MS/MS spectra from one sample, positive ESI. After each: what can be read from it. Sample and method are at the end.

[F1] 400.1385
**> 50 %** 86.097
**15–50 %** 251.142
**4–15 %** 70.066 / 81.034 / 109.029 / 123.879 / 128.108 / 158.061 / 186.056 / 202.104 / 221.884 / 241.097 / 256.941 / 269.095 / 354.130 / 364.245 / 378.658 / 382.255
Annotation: Tentative composition C21H22NO7+. Another ion of the same compound would help confirm this. tR 11.2 min.
Annotated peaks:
  81.034 C5H5O+
  109.029 C6H5O2+
  158.061 C10H8NO+
  186.056 C11H8NO2+

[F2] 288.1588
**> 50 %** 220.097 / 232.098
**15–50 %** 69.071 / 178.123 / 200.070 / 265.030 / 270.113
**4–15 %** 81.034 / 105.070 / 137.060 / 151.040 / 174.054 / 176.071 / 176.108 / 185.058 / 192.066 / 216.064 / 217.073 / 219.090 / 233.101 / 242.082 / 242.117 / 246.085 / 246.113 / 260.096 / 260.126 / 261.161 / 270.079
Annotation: Mass differences fit C3H6 to 246.113, C2H6O to 242.117, C4H8 to 232.098, C5H8 to 220.097. Ranked ion formulas (unconfirmed): C17H22NO3+ (52% of fragment height). The first would be C17H21NO3 as [M+H]+. If C17H22NO3+: fragment formulas: 246.113 C14H16NO3+, 232.098 C13H14NO3+, 220.097 C12H14NO3+, 192.066 C10H10NO3+, 178.123 C11H16NO+, 176.108 C11H14NO+, 176.071 C10H10NO2+, 151.040 C8H7O3+, 137.060 C8H9O2+, 105.070 C8H9+, 81.034 C5H5O+, 69.071 C5H9+. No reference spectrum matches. tR 11.2 min.

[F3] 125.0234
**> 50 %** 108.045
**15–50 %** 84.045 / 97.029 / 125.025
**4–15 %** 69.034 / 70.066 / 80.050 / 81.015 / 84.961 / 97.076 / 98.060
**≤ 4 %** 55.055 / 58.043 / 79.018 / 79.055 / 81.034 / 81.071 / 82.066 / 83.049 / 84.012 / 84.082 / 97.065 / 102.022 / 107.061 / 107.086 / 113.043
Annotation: Tentative composition C6H5O3+. Possibly formed in the source. tR 11.2 min.

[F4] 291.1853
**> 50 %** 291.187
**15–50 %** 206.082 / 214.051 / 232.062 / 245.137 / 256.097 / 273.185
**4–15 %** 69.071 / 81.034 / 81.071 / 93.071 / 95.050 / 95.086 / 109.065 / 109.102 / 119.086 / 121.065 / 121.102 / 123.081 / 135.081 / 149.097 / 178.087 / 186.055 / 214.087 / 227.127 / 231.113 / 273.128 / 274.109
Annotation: Low-mass fragments fit 121.102 C9H13+, 119.086 C9H11+, 109.102 C8H13+, 95.086 C7H11+, 93.071 C7H9+, 81.071 C6H9+, 81.034 C5H5O+. Formula: undetermined. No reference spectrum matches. tR 11.1 min.

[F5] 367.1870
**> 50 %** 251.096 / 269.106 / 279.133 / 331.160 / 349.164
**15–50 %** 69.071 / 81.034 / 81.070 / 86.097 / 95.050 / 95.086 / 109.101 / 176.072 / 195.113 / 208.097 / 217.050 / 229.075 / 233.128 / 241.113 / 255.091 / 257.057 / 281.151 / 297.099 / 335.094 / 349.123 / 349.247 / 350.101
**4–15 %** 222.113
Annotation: Low-mass fragments fit 109.101 C8H13+, 95.086 C7H11+, 95.050 C6H7O+, 86.097 C5H12N+, 81.070 C6H9+, 81.034 C5H5O+, 69.071 C5H9+. Commonly read as 86.097 (leucine or isoleucine immonium), though other structures fit. Formula: undetermined. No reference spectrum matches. tR 11.1 min.

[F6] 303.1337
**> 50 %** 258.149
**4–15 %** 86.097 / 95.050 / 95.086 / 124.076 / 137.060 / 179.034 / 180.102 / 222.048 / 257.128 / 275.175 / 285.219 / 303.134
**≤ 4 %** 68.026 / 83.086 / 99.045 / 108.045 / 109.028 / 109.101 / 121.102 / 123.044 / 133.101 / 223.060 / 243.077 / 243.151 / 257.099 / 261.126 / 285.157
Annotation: Tentative composition C16H19N2O4+. Some main peaks are unassigned, so the spectrum may be mixed. tR 11.2 min.

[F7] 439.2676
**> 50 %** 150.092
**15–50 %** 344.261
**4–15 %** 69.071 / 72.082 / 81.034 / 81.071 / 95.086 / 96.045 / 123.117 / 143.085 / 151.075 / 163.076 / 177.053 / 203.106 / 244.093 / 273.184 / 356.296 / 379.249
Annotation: Mass differences fit C2H4O2 to 379.249. Low-mass fragments fit 150.092 C9H12NO+, 123.117 C9H15+, 96.045 C5H6NO+, 95.086 C7H11+, 81.071 C6H9+, 81.034 C5H5O+, 72.082 C4H10N+, 69.071 C5H9+. Formula: undetermined. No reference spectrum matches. tR 11.1 min.

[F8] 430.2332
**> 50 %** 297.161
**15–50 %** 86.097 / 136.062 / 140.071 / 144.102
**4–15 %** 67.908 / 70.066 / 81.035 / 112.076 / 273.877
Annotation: Low-mass fragments fit 136.062 C5H6N5+, 112.076 C6H10NO+, 86.097 C5H12N+, 70.066 C4H8N+. Commonly read as 136.062 (protonated adenine), 86.097 (leucine or isoleucine immonium), though other structures fit. Formula: undetermined. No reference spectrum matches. tR 11.2 min.

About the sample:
Source given for the study: cereal vinegar sediment (food)
Acquired on: Q Exactive HF-X
Material: cereal vinegar sediment
Extract: 80% methanol
Method: positive mode, HSS T3, Q Exactive HF-X
Data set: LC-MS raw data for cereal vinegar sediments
